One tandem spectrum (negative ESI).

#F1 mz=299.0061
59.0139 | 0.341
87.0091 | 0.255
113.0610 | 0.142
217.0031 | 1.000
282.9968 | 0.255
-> Unknown. The spectrum may be mixed. Retention 1.3 min. CE 30.

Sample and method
Organism: Caenorhabditis elegans
MS platform: Thermo Orbitrap ID-X Tribrid
Medium: NGM plates with OP50, 51 mM NaCl
Time: day 1 adult
Material: whole worms (day 1 adults)
Genotype: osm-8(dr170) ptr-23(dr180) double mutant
Method: negative mode lipidomics, C18
Sample metadata: sample source: C.Elegans tissue
Study: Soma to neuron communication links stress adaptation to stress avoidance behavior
